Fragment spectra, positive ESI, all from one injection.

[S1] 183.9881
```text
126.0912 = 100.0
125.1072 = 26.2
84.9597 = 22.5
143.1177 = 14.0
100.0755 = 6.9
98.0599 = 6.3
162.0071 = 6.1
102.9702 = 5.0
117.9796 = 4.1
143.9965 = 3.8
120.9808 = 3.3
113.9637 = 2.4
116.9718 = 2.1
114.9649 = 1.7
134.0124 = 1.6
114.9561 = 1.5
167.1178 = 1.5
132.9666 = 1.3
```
No confident formula. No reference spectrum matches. RT = 39 s

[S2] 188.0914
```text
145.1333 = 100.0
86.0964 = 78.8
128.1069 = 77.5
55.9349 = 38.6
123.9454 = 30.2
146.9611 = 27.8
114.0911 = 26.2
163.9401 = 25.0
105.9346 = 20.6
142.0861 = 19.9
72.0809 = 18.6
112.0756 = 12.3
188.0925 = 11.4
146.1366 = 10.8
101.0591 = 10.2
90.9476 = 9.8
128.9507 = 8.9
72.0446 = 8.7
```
The ion is C8H14NO4+. This scan alone may not settle the call. RT = 41 s

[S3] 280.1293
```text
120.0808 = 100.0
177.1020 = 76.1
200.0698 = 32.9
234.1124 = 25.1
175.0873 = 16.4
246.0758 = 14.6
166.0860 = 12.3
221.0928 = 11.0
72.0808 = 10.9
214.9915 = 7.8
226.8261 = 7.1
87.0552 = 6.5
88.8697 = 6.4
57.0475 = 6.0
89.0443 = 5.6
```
[M+H]+ of C13H17N3O4; a weak lead is asparaginyl-phenylalanine, NC(=O)CC(N)C(=O)NC(Cc1ccccc1)C(=O)O or something close to it. Estimated probability 0.54. RT = 44 s.
Ranked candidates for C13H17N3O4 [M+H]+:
- asparaginyl-phenylalanine, NC(=O)CC(N)C(=O)NC(Cc1ccccc1)C(=O)O, p=0.54
- Gly-Phe-Gly, NCC(=O)NC(Cc1ccccc1)C(=O)NCC(=O)O, p=0.03
- not listed, p=0.43
Annotated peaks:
- 72.0808: C4H10N+
- 87.0552: C3H7N2O+
- 120.0808: C8H10N+
- 166.0860: C9H12NO2+
- 175.0873: C10H11N2O+
- 177.1020: C10H13N2O+
- 200.0698: C12H10NO2+ loss of CH8N2O2
- 221.0928: C11H13N2O3+ loss of C2H5NO

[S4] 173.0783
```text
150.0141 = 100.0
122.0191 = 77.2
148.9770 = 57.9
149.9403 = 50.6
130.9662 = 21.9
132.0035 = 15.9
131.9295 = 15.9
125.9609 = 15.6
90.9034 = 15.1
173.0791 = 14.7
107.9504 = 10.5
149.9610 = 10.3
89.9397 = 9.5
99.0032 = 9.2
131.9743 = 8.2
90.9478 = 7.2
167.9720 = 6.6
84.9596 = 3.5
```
Ion formula probably C6H14NaO4+. The call may need more than this one scan. Much of the strong signal is not assigned to this ion. RT = 58 s

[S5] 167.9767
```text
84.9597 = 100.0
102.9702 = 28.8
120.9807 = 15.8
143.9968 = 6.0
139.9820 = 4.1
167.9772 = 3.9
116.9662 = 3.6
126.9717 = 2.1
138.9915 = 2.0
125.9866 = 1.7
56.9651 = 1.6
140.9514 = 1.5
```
Likely inorganic or metal-containing ion. Estimated probability 0.80. RT = 90 s

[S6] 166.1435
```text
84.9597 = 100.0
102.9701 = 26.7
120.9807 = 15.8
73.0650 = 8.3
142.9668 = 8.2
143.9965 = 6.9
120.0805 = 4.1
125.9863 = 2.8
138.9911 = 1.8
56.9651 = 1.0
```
Likely formula C7H16O3 ([M+NH4]+, ion C7H20NO3+). Much of the strong signal is not assigned to this ion. RT = 91 s

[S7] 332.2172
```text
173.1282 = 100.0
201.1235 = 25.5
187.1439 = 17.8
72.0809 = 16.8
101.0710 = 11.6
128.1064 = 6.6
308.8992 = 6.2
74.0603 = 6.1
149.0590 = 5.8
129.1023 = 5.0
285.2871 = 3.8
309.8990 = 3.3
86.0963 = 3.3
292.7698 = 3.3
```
Likely formula C15H29N3O5 ([M+H]+, ion C15H30N3O5+). Class: Carboxylic acids and derivatives. Estimated probability 0.98. RT = 115 s.
Ranked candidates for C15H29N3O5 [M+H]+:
- Thr-Val-Leu, CC(C)CC(NC(=O)C(NC(=O)C(N)C(C)O)C(C)C)C(=O)O, p=0.21
- Thr-Val-Ile, CCC(C)C(NC(=O)C(NC(=O)C(N)C(C)O)C(C)C)C(=O)O, p=0.09
- not listed, p=0.70
Annotated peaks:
- 72.0809: C4H10N+
- 74.0603: C3H8NO+
- 101.0710: C4H9N2O+
- 128.1064: C7H14NO+
- 129.1023: C6H13N2O+
- 149.0590: C9H9O2+
- 173.1282: C8H17N2O2+
- 187.1439: C9H19N2O2+
- 201.1235: C9H17N2O3+

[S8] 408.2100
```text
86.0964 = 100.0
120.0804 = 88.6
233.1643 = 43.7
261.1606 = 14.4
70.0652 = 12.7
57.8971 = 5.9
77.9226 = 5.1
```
By mass alone: 120.0804 C8H10N+, 86.0964 C5H12N+, 70.0652 C4H8N+. Often a marker: 120.0804 (phenylalanine immonium), 86.0964 (leucine or isoleucine immonium); isomers are possible. Tentative formulas, best first: C18H31N3NaO6+ (score 0.19, explains 88%). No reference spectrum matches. RT = 129 s

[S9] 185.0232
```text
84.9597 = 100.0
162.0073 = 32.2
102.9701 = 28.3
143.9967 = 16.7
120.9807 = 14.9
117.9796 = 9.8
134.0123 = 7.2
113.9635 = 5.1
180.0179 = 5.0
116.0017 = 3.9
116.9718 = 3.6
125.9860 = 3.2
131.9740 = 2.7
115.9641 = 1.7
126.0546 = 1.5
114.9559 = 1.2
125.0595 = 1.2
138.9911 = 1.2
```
Likely calcium adduct ion: CaC5H9N2O3+. Estimated probability 0.93. RT = 132 s

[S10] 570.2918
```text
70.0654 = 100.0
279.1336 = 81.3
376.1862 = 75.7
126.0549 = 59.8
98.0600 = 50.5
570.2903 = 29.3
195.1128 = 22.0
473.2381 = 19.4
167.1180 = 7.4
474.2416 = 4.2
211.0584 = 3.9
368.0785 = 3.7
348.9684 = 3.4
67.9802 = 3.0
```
[M+H]+ of C29H39N5O7; probably O=C(O)C(Cc1ccc(O)cc1)NC(=O)C1CCCN1C(=O)C1CCCN1C(=O)C1CCCN1C(=O)C1CCCN1 or a near isomer. Class: Polypeptides. Estimated probability 0.72. RT = 134 s.
Ranked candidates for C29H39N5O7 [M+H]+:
- O=C(O)C(Cc1ccc(O)cc1)NC(=O)C1CCCN1C(=O)C1CCCN1C(=O)C1CCCN1C(=O)C1CCCN1, p=0.72
- not listed, p=0.28
Annotated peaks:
- 70.0654: C4H8N+
- 98.0600: C5H8NO+
- 126.0549: C6H8NO2+
- 167.1180: C9H15N2O+
- 195.1128: C10H15N2O2+
- 279.1336: C14H19N2O4+
- 376.1862: C19H26N3O5+
- 473.2381: C24H33N4O6+ loss of C5H7NO
- 570.2903: C29H40N5O7+ precursor

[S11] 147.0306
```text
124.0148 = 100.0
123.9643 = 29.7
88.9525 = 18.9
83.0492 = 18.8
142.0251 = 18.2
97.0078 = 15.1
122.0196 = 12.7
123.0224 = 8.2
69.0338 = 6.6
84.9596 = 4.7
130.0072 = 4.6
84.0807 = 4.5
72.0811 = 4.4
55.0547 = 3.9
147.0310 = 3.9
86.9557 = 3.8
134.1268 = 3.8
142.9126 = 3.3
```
By mass alone: 83.0492 C5H7O+, 69.0338 C4H5O+. No confident formula. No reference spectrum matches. RT = 136 s

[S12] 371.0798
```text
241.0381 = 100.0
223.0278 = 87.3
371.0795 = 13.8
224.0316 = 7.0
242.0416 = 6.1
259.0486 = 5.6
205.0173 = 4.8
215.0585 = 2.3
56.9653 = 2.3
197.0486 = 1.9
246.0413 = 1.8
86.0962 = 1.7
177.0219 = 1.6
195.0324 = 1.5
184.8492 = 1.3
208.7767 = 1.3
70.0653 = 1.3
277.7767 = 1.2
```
Likely metal adduct ion. Estimated probability 0.79. RT = 137 s

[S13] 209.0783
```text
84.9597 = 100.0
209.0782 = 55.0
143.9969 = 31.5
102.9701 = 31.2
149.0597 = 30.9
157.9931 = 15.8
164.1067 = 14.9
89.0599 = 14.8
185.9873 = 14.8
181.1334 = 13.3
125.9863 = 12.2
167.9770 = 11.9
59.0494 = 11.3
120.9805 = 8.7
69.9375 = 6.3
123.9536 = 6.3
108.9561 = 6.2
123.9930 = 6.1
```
Ion formula probably C9H14NaO4+. Another ion of the same compound would help confirm this. Much of the strong signal is not assigned to this ion. RT = 138 s

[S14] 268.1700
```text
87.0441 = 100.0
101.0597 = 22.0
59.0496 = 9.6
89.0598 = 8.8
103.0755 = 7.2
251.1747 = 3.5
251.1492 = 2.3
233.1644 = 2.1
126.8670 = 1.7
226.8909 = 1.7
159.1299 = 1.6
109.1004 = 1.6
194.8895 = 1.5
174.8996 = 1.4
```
By mass alone: 103.0755 C5H11O2+, 89.0598 C4H9O2+, 59.0496 C3H7O+. No confident formula. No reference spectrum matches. RT = 148 s

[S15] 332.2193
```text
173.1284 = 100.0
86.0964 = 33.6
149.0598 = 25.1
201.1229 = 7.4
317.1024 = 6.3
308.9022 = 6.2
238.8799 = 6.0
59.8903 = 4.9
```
[M+H]+ of C15H29N3O5; a weak lead is Ser-Ile-Leu, CCC(C)C(NC(=O)C(N)CO)C(=O)NC(CC(C)C)C(=O)O or something close to it. Estimated probability 0.51. RT = 162 s.
Ranked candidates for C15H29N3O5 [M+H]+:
- Ser-Ile-Ile, CCC(C)C(NC(=O)C(NC(=O)C(N)CO)C(C)CC)C(=O)O, p=0.16
- Ser-Ile-Leu, CCC(C)C(NC(=O)C(N)CO)C(=O)NC(CC(C)C)C(=O)O, p=0.10
- Ser-Leu-Leu, CC(C)CC(NC(=O)C(CC(C)C)NC(=O)C(N)CO)C(=O)O, p=0.04
- Ser-Leu-Ile, CCC(C)C(NC(=O)C(CC(C)C)NC(=O)C(N)CO)C(=O)O, p=0.04
- not listed, p=0.66
Annotated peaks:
- 86.0964: C5H12N+
- 149.0598: C9H9O2+
- 173.1284: C8H17N2O2+
- 201.1229: C9H17N2O3+

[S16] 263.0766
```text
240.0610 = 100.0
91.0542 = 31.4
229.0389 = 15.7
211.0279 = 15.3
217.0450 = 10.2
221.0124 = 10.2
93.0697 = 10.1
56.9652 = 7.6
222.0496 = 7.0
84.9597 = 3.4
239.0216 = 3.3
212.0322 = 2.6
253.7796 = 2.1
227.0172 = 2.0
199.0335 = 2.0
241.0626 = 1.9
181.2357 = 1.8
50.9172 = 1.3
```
No confident formula. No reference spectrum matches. RT = 170 s

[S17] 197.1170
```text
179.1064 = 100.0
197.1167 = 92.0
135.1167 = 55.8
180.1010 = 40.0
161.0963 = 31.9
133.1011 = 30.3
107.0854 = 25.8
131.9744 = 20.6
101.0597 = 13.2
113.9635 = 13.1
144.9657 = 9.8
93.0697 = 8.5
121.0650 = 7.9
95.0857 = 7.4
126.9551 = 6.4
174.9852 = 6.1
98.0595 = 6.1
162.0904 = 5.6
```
[M+H]+ of C11H16O3, probably Loliolide, CC1(C)CC(O)CC2(C)OC(=O)C=C12. Estimated probability 0.79. RT = 173 s.
Ranked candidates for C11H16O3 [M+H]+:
- Loliolide, CC1(C)CC(O)CC2(C)OC(=O)C=C12, p=0.79
- not listed, p=0.21
Annotated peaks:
- 93.0697: C7H9+
- 95.0857: C7H11+
- 101.0597: C5H9O2+ loss of C6H8O
- 107.0854: C8H11+ loss of C3H6O3
- 121.0650: C8H9O+ loss of C3H8O2
- 133.1011: C10H13+ loss of CH2O2 + H2O
- 135.1167: C10H15+ loss of CH2O3
- 161.0963: C11H13O+ loss of 2 H2O
- 179.1064: C11H15O2+ loss of H2O
- 197.1167: C11H17O3+ precursor

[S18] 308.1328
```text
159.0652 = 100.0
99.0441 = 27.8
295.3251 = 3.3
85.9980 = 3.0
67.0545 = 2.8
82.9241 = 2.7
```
Likely formula C12H18O8 ([M+NH4]+, ion C12H22NO8+). Another ion of the same compound would help confirm this. Estimated probability 0.83. RT = 208 s.
Annotated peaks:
- 99.0441: C5H7O2+
- 159.0652: C7H11O4+

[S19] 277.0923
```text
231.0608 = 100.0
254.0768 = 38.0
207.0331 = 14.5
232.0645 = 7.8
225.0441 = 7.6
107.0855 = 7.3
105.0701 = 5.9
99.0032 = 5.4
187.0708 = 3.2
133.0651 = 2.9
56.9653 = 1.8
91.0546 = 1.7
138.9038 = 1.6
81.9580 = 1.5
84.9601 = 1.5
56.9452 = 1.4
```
No confident formula. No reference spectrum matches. RT = 214 s

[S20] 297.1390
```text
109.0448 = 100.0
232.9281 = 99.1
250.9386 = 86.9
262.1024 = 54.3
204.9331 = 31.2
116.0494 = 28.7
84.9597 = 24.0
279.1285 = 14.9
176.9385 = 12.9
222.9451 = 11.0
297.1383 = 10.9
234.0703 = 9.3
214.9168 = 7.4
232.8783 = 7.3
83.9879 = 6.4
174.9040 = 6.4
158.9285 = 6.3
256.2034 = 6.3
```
[M+H]+ of C18H17FN2O; probably Didesmethyl-citalopram, N#Cc1ccc2c(c1)COC2(CCCN)c1ccc(F)cc1 or a near isomer. Much of the strong signal is not assigned to this ion. RT = 226 s

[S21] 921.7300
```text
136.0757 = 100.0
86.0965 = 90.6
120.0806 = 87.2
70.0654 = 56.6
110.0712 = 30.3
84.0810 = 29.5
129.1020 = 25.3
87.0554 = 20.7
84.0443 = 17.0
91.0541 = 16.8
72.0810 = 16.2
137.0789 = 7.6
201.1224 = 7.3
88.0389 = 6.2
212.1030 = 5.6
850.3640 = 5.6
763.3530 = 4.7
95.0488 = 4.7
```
By mass alone: 136.0757 C8H10NO+, 129.1020 C6H13N2O+, 120.0806 C8H10N+, 110.0712 C5H8N3+, 91.0541 C7H7+, 88.0389 C3H6NO2+, 87.0554 C3H7N2O+, 86.0965 C5H12N+, 84.0810 C5H10N+, 84.0443 C4H6NO+, 72.0810 C4H10N+, 70.0654 C4H8N+. Often a marker: 136.0757 (tyrosine immonium), 120.0806 (phenylalanine immonium), 110.0712 (histidine immonium); isomers are possible. No confident formula. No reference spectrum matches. RT = 267 s

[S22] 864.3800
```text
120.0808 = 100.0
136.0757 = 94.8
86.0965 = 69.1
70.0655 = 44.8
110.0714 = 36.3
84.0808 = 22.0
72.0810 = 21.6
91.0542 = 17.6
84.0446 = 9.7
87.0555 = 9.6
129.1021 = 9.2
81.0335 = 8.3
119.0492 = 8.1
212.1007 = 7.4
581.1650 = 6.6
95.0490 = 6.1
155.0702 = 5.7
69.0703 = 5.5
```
By mass alone: 155.0702 C8H11O3+, 136.0757 C8H10NO+, 129.1021 C6H13N2O+, 120.0808 C8H10N+, 110.0714 C5H8N3+, 95.0490 C6H7O+, 91.0542 C7H7+, 87.0555 C3H7N2O+, 86.0965 C5H12N+, 84.0808 C5H10N+, 84.0446 C4H6NO+, 81.0335 C5H5O+, 72.0810 C4H10N+, 70.0655 C4H8N+, 69.0703 C5H9+. Often a marker: 136.0757 (tyrosine immonium), 120.0808 (phenylalanine immonium), 110.0714 (histidine immonium); isomers are possible. No confident formula. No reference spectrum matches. RT = 270 s

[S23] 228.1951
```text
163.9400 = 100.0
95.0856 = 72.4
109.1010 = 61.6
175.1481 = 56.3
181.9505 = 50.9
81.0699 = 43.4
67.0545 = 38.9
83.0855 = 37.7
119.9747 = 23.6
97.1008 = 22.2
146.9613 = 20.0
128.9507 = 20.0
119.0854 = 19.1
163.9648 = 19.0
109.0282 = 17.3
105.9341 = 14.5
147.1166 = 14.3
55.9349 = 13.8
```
The ion is C13H26NO2+. Estimated probability 1.00. RT = 279 s.
Annotated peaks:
- 67.0545: C5H7+
- 81.0699: C6H9+
- 83.0855: C6H11+
- 95.0856: C7H11+
- 97.1008: C7H13+
- 109.1010: C8H13+
- 119.0854: C9H11+
- 147.1166: C11H15+ loss of C2H11NO2
- 175.1481: C13H19+ loss of 2 H2O + NH3

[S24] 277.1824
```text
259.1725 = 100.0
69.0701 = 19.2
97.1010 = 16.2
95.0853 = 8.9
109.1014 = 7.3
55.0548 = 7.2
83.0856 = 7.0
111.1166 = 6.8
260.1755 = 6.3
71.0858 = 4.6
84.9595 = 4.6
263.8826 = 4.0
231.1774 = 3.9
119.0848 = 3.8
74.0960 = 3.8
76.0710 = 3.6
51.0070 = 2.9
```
Likely formula C14H28O3S ([M+H]+, ion C14H29O3S+). Estimated probability 0.89. RT = 285 s.
Ranked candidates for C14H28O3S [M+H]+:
- 2-dodecylsulfinylacetic acid, CCCCCCCCCCCCS(=O)CC(=O)O, p=0.14
- 2-(2-hydroxydodecylsulfanyl)acetic acid, CCCCCCCCCCC(O)CSCC(=O)O, p=0.03
- not listed, p=0.83
Annotated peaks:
- 55.0548: C4H7+
- 69.0701: C5H9+
- 71.0858: C5H11+
- 83.0856: C6H11+
- 95.0853: C7H11+
- 97.1010: C7H13+
- 109.1014: C8H13+
- 111.1166: C8H15+
- 259.1725: C14H27O2S+ loss of H2O

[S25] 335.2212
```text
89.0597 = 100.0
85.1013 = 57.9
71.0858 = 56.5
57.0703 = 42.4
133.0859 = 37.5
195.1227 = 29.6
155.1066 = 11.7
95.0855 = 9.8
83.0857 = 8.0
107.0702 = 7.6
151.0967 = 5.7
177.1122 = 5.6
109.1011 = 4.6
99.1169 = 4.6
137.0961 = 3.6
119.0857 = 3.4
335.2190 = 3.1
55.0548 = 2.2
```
The ion is C20H31O4+. This scan alone may not settle the call. Estimated probability 0.93. RT = 356 s.
Annotated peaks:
- 57.0703: C4H9+
- 71.0858: C5H11+
- 83.0857: C6H11+
- 85.1013: C6H13+
- 95.0855: C7H11+
- 99.1169: C7H15+
- 107.0702: C4H11O3+
- 109.1011: C8H13+
- 151.0967: C6H15O4+
- 155.1066: C9H15O2+
- 335.2190: C20H31O4+ precursor

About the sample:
Species: Homo sapiens
Instrument: Q Exactive
This injection: time: 19:00 h; extract: 80% methanol; material: saliva
Project: SEED - Saliva Dataset
